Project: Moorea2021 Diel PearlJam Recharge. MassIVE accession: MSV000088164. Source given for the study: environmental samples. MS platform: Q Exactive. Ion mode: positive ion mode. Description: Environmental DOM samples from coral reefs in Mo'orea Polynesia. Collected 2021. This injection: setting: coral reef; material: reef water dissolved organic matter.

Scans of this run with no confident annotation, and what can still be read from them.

{"Id": "F1", "PrecursorMz": 294.1701, "ChargeState": "1+", "RtS": 167, "mz_array": [96.081, 114.092, 123.021, 159.066, 165.091, 177.076, 202.122, 202.159, 216.102, 230.117, 230.154, 232.133, 241.071, 248.129, 248.165, 258.113, 258.150, 276.091, 276.124, 276.160, 277.120, 294.170], "intensity_array": [4, 1, 1, 1, 1, 1, 1, 1, 1, 1, 4, 1, 1, 1, 3, 1, 1, 1, 7, 7, 2, 100], "assignment": ["C6H10N+ (loss of C10H14O4)", "C6H12NO+ (loss of C10H12O3)", "", "C7H11O4+ (loss of C9H13N)", "C10H13O2+ (loss of C6H11NO2)", "", "C13H16NO+ (loss of C3H8O3)", "C14H20N+ (loss of C2H4O4)", "C13H14NO2+ (loss of C3H10O2)", "C14H16NO2+ (loss of C2H8O2)", "C15H20NO+ (loss of CH2O2 + H2O)", "C14H18NO2+ (loss of C2H6O2)", "", "C14H18NO3+ (loss of C2H6O)", "C15H22NO2+ (loss of CH2O2)", "", "C16H20NO2+ (loss of 2 H2O)", "", "", "C16H22NO3+ (loss of H2O)", "", "C16H24NO4+ precursor"]}
-> Ion formula C16H24NO4+; adduct and structure open. (p = 1.00)

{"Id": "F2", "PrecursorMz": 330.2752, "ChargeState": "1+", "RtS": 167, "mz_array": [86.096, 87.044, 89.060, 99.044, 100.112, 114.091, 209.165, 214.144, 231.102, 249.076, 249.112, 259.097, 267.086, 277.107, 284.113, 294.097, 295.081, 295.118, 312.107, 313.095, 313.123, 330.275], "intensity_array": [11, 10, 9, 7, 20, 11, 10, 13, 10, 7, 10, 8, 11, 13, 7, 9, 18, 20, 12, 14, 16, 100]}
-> Best ion formula, uncertain: C17H36N3O3+. This scan alone may not settle the call.

{"Id": "F3", "PrecursorMz": 265.1186, "ChargeState": "1+", "RtS": 168, "mz_array": [111.044, 120.058, 128.071, 194.117, 202.102, 219.113, 220.111, 221.129, 223.142, 229.098, 230.095, 247.108, 247.144, 248.105, 248.129, 265.119], "intensity_array": [4, 4, 3, 6, 4, 4, 3, 5, 5, 42, 12, 75, 16, 18, 6, 100], "assignment": ["C6H7O2+ (loss of C7H10N2O2)", "", "C6H10NO2+ (loss of C7H7NO2)", "C11H16NO2+ (loss of C2HNO2)", "", "C12H15N2O2+ (loss of CH2O2)", "", "C12H17N2O2+ (loss of CO2)", "", "C13H13N2O2+ (loss of 2 H2O)", "", "C13H15N2O3+ (loss of H2O)", "", "", "", "C13H17N2O4+ precursor"]}
-> Best ion formula, uncertain: C13H17N2O4+. This ion alone may not settle the call. (p = 0.82)

{"Id": "F4", "PrecursorMz": 414.1397, "ChargeState": "1+", "RtS": 168, "mz_array": [111.044, 114.092, 127.039, 155.070, 173.081, 199.096, 217.107, 235.118, 259.097, 287.091, 315.086, 315.123, 333.098, 333.134, 343.118, 351.108, 361.089, 361.130, 379.104, 379.143, 397.109, 414.138], "intensity_array": [20, 13, 10, 19, 36, 9, 100, 16, 8, 10, 11, 11, 17, 10, 10, 12, 18, 14, 41, 14, 23, 10], "assignment": ["C6H7O2+", "", "C6H7O3+", "C8H11O3+", "C8H13O4+", "C10H15O4+", "C10H17O5+ (loss of C8H7NO5)", "C10H19O6+ (loss of C8H5NO4)", "C15H15O4+ (loss of C3H9NO6)", "C16H15O5+ (loss of C2H9NO5)", "C17H15O6+ (loss of CH9NO4)", "", "C17H17O7+ (loss of CH7NO3)", "", "", "C17H19O8+ (loss of CH5NO2)", "", "", "C18H19O9+ (loss of H2O + NH3)", "", "", "C18H24NO10+ precursor"]}
-> C18H24NO10+; most likely C18H20O10 as [M+NH4]+. No structure assigned. This scan alone may not settle the call. (p = 0.77)

{"Id": "F5", "PrecursorMz": 402.1399, "ChargeState": "1+", "RtS": 169, "mz_array": [201.092, 213.092, 231.102, 257.080, 259.097, 275.092, 285.077, 285.113, 293.102, 303.088, 303.123, 307.082, 321.097, 321.134, 331.081, 331.119, 339.108, 349.091, 349.130, 367.101, 367.145, 385.109], "intensity_array": [18, 19, 28, 29, 22, 33, 22, 24, 18, 42, 33, 20, 76, 31, 33, 32, 51, 65, 56, 100, 42, 42], "assignment": ["C13H13O2+", "C14H13O2+ (loss of C3H11NO8)", "C14H15O3+ (loss of C3H9NO7)", "", "C15H15O4+ (loss of C2H9NO6)", "C15H15O5+ (loss of C2H9NO5)", "C16H13O5+ (loss of CH11NO5)", "", "C15H17O6+ (loss of C2H7NO4)", "C16H15O6+ (loss of CH9NO4)", "", "C15H15O7+ (loss of C2H9NO3)", "C16H17O7+ (loss of CH7NO3)", "", "C17H15O7+ (loss of H9NO3)", "", "C16H19O8+ (loss of CH5NO2)", "", "", "", "", ""]}
-> C17H24NO10+; most likely C17H20O10 as [M+NH4]+. No structure assigned. (p = 0.95)

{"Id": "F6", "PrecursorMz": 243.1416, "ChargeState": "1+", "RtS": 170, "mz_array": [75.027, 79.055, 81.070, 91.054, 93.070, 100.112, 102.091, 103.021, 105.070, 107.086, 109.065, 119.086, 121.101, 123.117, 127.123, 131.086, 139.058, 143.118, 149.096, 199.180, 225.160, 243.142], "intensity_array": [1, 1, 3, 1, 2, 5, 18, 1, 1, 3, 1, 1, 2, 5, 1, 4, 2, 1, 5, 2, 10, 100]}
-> Low-mass fragments fit 143.118 C7H15N2O+, 123.117 C9H15+, 121.101 C9H13+, 109.065 C7H9O+, 107.086 C8H11+, 102.091 C5H12NO+, 93.070 C7H9+, 81.070 C6H9+, 79.055 C6H7+. No confident formula. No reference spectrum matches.

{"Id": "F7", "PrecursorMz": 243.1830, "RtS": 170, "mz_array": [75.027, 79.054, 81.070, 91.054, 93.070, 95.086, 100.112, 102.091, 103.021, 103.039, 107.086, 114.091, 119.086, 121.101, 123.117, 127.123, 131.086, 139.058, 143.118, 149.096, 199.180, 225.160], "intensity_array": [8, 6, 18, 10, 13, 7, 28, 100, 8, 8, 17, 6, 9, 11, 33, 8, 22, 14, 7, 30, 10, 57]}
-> Low-mass fragments fit 143.118 C7H15N2O+, 127.123 C7H15N2+, 123.117 C9H15+, 121.101 C9H13+, 119.086 C9H11+, 114.091 C6H12NO+, 107.086 C8H11+, 102.091 C5H12NO+, 100.112 C6H14N+, 95.086 C7H11+, 93.070 C7H9+, 91.054 C7H7+, 81.070 C6H9+, 79.054 C6H7+. No confident formula. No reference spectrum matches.

{"Id": "F8", "PrecursorMz": 202.1009, "ChargeState": "1+", "RtS": 171, "mz_array": [83.049, 110.060, 111.044, 114.055, 115.059, 125.060, 128.071, 139.076, 142.086, 146.038, 152.071, 167.071, 170.081, 174.070, 185.081, 202.101], "intensity_array": [5, 6, 6, 6, 6, 10, 8, 11, 9, 18, 7, 11, 11, 96, 12, 100], "assignment": ["C5H7O+ (loss of C3H9N3S)", "C6H8NO+ (loss of C2H8N2S)", "", "", "C6H11S+ (loss of C2H5N3O)", "", "", "", "", "C4H8N3OS+ (loss of C4H8)", "", "", "", "C6H12N3OS+ (loss of C2H4)", "", "C8H16N3OS+ precursor"]}
-> C8H16N3OS+; most likely C8H15N3OS as [M+H]+. No structure assigned. This scan alone may not settle the call. (p = 0.76)

{"Id": "F9", "PrecursorMz": 316.1970, "ChargeState": "1+", "RtS": 172, "mz_array": [83.086, 87.044, 128.107, 131.070, 175.097, 255.171, 263.092, 263.150, 281.103, 299.115], "intensity_array": [6, 100, 11, 6, 25, 6, 4, 6, 6, 5], "assignment": ["C6H11+", "C4H7O2+", "", "C6H11O3+ (loss of C6H19NO5)", "", "", "", "C12H23O6+ (loss of 2 H2O + NH3)", "", ""]}
-> Best ion formula, uncertain: C12H30NO8+. (p = 0.66)

{"Id": "F10", "PrecursorMz": 226.1651, "ChargeState": "1+", "RtS": 173, "mz_array": [89.060, 103.075, 133.086, 147.102, 165.112, 177.112, 209.139], "intensity_array": [47, 100, 31, 12, 4, 4, 69], "assignment": ["C4H9O2+ (loss of C5H15NO3)", "C5H11O2+ from *CCOCCOC", "C6H13O3+ (loss of C3H11NO2)", "C7H15O3+ from *CCOCCOCCOC", "C7H17O4+ (loss of C2H7NO)", "C8H17O4+ (loss of CH7NO)", "C9H21O5+ (loss of NH3)"]}
-> [M+NH4]+ of C9H20O5, probably COCCOCCOCCOCCO. Class: Organooxygen compounds. (p = 0.81).
Chance of each structure for C9H20O5 [M+NH4]+: 0.81 COCCOCCOCCOCCO; 0.19 not listed

{"Id": "F11", "PrecursorMz": 254.1963, "ChargeState": "1+", "RtS": 173, "mz_array": [87.044, 89.060, 103.076, 115.076, 133.086, 147.102, 149.023, 151.097, 176.071, 190.086, 190.123, 192.158, 208.097, 209.139, 218.081, 218.117, 222.076, 236.055, 236.093, 236.125, 236.165, 237.124], "intensity_array": [13, 44, 47, 15, 19, 8, 45, 33, 10, 7, 8, 7, 13, 100, 8, 19, 13, 8, 25, 14, 6, 26], "assignment": ["C4H7O2+ (loss of C7H21NO3)", "C4H9O2+ (loss of C7H19NO3)", "C5H11O2+ (loss of C6H17NO3)", "C6H11O2+ (loss of C5H17NO3)", "C6H13O3+ (loss of C5H15NO2)", "", "", "C6H15O4+ (loss of C5H13NO)", "", "", "", "", "", "C9H21O5+ (loss of C2H7N)", "", "", "", "", "", "", "", ""]}
-> C11H28NO5+; most likely C11H24O5 as [M+NH4]+. No structure assigned. (p = 0.86)

{"Id": "F12", "PrecursorMz": 159.1129, "ChargeState": "1+", "RtS": 175, "mz_array": [114.055, 128.951, 135.945, 159.113], "intensity_array": [100, 11, 6, 39], "assignment": ["C5H8NO2+ (loss of C2H7N)", "", "", "C7H15N2O2+ precursor"]}
-> C7H15N2O2+; most likely C7H14N2O2 as [M+H]+. No structure assigned. (p = 0.85)

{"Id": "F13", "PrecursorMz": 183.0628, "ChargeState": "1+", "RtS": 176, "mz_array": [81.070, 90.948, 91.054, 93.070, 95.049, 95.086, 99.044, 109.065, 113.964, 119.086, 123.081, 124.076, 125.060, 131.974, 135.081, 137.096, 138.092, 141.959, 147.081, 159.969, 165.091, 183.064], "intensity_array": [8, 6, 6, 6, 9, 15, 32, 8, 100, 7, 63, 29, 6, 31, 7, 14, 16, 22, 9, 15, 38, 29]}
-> Best ion formula, uncertain: C7H12NaO4+. This scan alone may not settle the call. Some main peaks are unassigned, so the spectrum may be mixed.

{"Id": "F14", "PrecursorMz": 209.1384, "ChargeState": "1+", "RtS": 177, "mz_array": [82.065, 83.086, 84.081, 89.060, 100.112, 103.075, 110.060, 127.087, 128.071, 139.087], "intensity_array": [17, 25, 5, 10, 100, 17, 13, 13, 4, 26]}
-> Ion formula C9H21O5+; adduct and structure open. Some main peaks are unassigned, so the spectrum may be mixed.

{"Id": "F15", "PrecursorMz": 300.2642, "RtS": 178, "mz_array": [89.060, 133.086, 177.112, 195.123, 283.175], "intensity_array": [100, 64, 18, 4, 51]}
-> Low-mass fragments fit 89.060 C4H9O2+. No confident formula. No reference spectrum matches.

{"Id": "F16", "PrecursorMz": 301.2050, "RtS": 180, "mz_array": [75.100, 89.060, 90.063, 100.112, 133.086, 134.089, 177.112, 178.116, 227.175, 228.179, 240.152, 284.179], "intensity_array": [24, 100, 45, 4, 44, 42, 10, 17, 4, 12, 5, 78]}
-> Precursor loses NH3 to 284.179. Low-mass fragments fit 89.060 C4H9O2+. No confident formula. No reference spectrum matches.

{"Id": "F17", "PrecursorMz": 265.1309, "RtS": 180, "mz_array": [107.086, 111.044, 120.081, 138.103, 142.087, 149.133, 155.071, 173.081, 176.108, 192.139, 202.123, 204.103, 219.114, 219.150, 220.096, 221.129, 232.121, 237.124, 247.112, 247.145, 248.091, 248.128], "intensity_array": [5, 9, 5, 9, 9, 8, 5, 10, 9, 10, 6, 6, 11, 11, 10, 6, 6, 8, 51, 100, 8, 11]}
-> Low-mass fragments fit 149.133 C11H17+, 142.087 C7H12NO2+, 138.103 C7H12N3+, 120.081 C8H10N+. No confident formula. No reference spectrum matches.

{"Id": "F18", "PrecursorMz": 283.1750, "ChargeState": "1+", "RtS": 184, "mz_array": [89.060, 133.086, 147.092, 177.113, 220.098, 237.124, 238.107, 265.119, 265.154, 266.103], "intensity_array": [100, 47, 5, 10, 4, 5, 4, 13, 10, 9], "assignment": ["C4H9O2+ (loss of C8H18O5)", "C6H13O3+ (loss of C6H14O4)", "", "C8H17O4+ (loss of C4H10O3)", "", "", "", "", "", ""]}
-> [M+H]+ of C12H26O7; best candidate, uncertain: Hexaethylene glycol, OCCOCCOCCOCCOCCOCCO. This scan alone may not settle the call. (p = 0.53).
Chance of each structure for C12H26O7 [M+H]+: 0.53 Hexaethylene glycol, OCCOCCOCCOCCOCCOCCO; 0.47 not listed

{"Id": "F19", "PrecursorMz": 179.1278, "ChargeState": "1+", "RtS": 185, "mz_array": [89.060, 117.091, 133.086], "intensity_array": [100, 71, 13], "assignment": ["C4H9O2+ (loss of C4H10O2)", "C6H13O2+ (loss of C2H6O2)", "C6H13O3+ (loss of C2H6O)"]}
-> [M+H]+ of C8H18O4; best candidate, uncertain: 2-[2-(2-Ethoxyethoxy)ethoxy]ethanol, CCOCCOCCOCCO. Class: Organooxygen compounds. (p = 0.60).
Chance of each structure for C8H18O4 [M+H]+: 0.60 2-[2-(2-Ethoxyethoxy)ethoxy]ethanol, CCOCCOCCOCCO; 0.10 2-(2-(2-ethoxyethoxy)ethoxy)ethanol, COCCOCCOCCOC; 0.30 not listed

{"Id": "F20", "PrecursorMz": 304.2230, "ChargeState": "1+", "RtS": 187, "mz_array": [114.091, 128.071, 214.144, 224.128, 242.139, 259.165], "intensity_array": [100, 12, 4, 6, 27, 35], "assignment": ["C6H12NO+ (loss of C8H18N2O3)", "C6H10NO2+ (loss of C8H20N2O2)", "C11H20NO3+ (loss of C3H10N2O)", "", "", "C12H23N2O4+ (loss of C2H7N)"]}
-> Best ion formula, uncertain: C14H30N3O4+. (p = 0.54)

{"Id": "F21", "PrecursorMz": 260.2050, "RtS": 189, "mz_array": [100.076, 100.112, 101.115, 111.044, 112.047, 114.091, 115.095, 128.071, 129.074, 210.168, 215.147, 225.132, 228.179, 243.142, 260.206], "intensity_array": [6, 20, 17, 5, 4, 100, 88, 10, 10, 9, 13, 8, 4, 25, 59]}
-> Ion formula C13H27N2O3+; adduct and structure open. What was isolated is the M+1 isotope of that ion.

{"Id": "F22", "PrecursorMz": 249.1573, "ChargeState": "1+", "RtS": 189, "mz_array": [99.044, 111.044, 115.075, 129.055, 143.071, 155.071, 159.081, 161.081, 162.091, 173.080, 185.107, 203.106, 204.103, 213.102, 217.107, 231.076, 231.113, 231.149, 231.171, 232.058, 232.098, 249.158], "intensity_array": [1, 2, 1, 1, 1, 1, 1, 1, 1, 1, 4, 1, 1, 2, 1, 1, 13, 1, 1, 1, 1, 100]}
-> Ion formula C12H22N2NaO2+; adduct and structure open. This ion alone may not settle the call.
